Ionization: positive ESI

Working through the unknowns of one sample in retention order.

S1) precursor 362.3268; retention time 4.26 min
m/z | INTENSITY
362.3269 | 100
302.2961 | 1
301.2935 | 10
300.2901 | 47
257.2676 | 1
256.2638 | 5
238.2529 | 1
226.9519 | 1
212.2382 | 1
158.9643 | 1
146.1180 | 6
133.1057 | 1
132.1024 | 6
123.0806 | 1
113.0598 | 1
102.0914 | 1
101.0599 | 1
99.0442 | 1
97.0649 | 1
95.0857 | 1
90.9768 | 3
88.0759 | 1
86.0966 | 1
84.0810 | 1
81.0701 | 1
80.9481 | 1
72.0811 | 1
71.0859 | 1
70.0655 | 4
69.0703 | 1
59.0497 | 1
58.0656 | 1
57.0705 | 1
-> Ion C20H44NO4+, likely [M+H]+ of C20H43NO4; structure open. Likely class: Organonitrogen compounds. A better scan would help confirm this.
Structure candidates for C20H43NO4 [M+H]+, most likely first: CCCCCCCCCCCCN(CCOCCO)CCOCCO, p=50%; none of these, p=50%

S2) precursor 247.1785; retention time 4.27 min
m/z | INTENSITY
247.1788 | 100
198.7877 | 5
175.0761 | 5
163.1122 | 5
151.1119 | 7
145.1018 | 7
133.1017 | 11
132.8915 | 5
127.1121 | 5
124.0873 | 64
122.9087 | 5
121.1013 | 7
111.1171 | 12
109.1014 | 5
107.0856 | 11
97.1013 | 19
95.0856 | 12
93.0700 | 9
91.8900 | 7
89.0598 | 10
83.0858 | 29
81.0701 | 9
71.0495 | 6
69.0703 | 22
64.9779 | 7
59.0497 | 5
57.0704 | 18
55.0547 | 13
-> Best ion formula, uncertain: C13H24N2NaO+. This ion alone may not settle the call.

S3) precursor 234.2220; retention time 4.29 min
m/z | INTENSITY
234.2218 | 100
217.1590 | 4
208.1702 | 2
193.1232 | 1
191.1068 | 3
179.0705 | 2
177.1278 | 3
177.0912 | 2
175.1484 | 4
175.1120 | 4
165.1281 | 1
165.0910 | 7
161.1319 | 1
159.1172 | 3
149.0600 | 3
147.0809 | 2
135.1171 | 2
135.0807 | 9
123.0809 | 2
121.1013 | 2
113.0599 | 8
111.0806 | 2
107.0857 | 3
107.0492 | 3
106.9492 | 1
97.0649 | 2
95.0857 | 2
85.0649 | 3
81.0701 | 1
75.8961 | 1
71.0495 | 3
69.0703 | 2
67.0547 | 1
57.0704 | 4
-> Best ion formula, uncertain: C16H28N+. This spectrum alone may not be enough to confirm it.

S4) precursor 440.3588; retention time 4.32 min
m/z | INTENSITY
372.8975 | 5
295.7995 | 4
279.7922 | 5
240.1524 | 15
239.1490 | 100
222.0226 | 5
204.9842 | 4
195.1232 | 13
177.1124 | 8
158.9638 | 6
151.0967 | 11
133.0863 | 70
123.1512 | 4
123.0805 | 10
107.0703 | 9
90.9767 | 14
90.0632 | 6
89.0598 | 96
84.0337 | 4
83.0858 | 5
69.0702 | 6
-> Ion C22H50NO7+, likely [M+NH4]+ of C22H46O7; structure open.
Structure candidates for C22H46O7 [M+NH4]+, most likely first: OCCCCCCCCCCCCOCCOCCOCCOCCOCCO, p=21%; CCCCCCCCCCC(O)COCCOCCOCCOCCOCCO, p=5%; none of these, p=74%

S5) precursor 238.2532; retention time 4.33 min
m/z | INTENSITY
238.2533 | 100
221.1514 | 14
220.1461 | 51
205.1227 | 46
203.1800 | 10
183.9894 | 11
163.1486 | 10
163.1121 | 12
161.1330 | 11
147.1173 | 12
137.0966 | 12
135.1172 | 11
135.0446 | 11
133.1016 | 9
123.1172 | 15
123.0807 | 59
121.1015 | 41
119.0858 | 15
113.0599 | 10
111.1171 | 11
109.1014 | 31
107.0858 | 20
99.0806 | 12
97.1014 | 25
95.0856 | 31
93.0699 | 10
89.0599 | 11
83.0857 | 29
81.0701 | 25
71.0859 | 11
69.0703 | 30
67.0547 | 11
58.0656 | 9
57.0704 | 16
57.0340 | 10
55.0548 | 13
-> Best ion formula, uncertain: C16H32N+. This ion alone may not settle the call.

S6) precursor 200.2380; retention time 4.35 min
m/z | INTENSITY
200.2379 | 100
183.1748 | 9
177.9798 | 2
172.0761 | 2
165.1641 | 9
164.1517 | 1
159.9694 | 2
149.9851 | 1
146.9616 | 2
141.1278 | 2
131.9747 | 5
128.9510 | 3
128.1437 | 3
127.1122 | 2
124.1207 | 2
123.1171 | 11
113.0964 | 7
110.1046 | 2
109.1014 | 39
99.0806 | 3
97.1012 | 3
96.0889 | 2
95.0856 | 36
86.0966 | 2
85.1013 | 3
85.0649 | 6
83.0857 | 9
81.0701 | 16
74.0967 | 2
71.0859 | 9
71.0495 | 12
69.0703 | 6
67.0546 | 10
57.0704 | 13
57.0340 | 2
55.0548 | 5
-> Best ion formula, uncertain: C13H30N+.

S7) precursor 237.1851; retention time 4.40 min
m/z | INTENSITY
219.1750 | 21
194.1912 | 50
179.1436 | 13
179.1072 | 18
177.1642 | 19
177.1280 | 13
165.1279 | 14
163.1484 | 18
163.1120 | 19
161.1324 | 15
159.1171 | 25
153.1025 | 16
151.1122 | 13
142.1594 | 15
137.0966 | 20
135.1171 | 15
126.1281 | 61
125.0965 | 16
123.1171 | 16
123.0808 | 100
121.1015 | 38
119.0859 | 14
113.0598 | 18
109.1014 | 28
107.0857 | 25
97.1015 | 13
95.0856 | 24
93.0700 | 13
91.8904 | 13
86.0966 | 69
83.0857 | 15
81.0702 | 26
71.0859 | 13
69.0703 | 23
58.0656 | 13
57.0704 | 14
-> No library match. No confident formula. Losses from the precursor: H2O to 219.1750, C2H4O2 to 177.1642. By mass alone: 123.0808 C8H11O+, 121.1015 C9H13+, 86.0966 C5H12N+. Often a marker: 86.0966 (leucine or isoleucine immonium); isomers are possible.

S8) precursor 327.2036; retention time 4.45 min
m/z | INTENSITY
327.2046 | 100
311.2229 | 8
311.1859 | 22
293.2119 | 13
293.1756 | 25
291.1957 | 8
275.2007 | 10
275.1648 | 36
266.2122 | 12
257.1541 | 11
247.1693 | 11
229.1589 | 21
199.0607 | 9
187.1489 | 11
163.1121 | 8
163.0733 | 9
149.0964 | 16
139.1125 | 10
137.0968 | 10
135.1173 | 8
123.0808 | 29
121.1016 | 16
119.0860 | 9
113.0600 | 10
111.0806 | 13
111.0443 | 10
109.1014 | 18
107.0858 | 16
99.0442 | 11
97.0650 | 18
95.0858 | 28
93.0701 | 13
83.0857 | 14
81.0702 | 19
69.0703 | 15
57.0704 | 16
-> Best ion formula, uncertain: C18H28N2NaO2+. This ion alone may not settle the call.

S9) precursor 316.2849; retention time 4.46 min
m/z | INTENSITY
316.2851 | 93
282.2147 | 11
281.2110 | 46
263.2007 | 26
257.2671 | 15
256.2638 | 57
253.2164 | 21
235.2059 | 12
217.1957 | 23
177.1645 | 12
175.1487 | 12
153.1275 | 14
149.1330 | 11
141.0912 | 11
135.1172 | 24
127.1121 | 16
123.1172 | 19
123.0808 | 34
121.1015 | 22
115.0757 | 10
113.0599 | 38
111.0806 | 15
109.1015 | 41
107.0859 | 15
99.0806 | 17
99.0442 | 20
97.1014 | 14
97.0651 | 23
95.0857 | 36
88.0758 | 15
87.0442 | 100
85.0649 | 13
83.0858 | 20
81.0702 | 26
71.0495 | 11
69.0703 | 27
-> Best ion formula, uncertain: C18H38NO3+.

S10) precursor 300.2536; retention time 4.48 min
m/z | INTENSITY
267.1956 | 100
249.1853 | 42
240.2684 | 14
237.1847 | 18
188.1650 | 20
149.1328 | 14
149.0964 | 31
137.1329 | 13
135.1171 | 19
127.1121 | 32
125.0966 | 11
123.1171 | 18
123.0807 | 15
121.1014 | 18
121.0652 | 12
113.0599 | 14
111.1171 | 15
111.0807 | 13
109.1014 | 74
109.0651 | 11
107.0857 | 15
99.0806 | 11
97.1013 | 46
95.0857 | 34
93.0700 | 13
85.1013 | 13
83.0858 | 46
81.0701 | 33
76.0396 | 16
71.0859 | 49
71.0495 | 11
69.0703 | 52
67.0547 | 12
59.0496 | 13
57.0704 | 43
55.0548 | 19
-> Composition C17H34NO3+; not identified further.

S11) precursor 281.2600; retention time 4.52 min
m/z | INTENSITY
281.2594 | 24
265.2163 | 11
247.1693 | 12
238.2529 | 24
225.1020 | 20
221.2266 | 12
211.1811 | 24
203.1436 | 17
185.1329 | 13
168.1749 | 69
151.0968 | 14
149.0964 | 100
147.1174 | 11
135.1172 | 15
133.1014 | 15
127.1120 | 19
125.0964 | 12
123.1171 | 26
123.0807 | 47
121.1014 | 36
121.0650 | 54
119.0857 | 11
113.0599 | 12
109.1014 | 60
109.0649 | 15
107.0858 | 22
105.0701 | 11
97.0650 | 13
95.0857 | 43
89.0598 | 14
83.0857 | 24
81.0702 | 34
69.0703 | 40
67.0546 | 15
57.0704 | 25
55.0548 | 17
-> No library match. No confident formula. By mass alone: 168.1749 C11H22N+, 123.0807 C8H11O+, 109.1014 C8H13+.

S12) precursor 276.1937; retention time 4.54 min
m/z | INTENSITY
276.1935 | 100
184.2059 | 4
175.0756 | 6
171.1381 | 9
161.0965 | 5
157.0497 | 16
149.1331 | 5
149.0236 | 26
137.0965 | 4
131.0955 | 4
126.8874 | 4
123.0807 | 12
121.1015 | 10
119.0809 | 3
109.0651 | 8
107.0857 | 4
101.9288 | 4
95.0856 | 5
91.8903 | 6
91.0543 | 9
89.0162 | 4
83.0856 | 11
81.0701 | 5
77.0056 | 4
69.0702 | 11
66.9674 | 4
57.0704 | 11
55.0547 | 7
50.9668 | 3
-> Best ion formula, uncertain: C15H27NNaO2+. This ion alone may not settle the call.

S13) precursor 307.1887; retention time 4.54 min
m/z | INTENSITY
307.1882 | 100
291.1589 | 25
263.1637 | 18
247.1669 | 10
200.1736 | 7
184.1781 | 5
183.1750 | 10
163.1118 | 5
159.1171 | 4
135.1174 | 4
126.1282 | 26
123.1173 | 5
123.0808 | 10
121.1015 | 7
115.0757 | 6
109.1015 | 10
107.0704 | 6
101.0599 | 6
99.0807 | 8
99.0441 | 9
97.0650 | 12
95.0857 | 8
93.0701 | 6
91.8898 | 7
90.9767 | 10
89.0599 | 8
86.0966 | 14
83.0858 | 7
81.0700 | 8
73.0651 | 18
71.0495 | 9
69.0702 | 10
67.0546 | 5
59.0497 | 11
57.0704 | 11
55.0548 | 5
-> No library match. No confident formula. Losses from the precursor: C2H4O2 to 247.1669. By mass alone: 126.1282 C8H16N+, 86.0966 C5H12N+, 73.0651 C4H9O+. Often a marker: 86.0966 (leucine or isoleucine immonium); isomers are possible.

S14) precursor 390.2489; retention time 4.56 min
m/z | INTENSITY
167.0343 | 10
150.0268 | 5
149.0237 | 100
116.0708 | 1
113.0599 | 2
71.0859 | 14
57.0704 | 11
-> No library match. No confident formula. By mass alone: 71.0859 C5H11+, 57.0704 C4H9+.

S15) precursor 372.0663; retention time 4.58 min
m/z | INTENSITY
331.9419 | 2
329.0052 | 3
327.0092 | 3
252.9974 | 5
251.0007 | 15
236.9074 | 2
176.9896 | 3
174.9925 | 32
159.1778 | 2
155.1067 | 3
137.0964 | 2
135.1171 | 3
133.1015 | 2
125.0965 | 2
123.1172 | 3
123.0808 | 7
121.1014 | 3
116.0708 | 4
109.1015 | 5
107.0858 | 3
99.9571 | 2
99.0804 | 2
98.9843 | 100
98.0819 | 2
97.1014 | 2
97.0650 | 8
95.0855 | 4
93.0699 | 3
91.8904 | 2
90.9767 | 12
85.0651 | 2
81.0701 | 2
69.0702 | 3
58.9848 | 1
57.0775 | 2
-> Reads as inorganic or metal-containing ion. A better scan would help confirm this.

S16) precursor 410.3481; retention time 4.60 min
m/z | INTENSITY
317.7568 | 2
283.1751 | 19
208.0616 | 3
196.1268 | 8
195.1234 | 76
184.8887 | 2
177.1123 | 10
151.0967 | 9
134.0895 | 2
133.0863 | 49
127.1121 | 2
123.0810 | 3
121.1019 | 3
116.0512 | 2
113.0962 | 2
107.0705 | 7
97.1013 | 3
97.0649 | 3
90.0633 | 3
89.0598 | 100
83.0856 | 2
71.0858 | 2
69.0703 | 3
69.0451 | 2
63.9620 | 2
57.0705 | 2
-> Ion C21H48NO6+, likely [M+NH4]+ of C21H44O6; structure open.
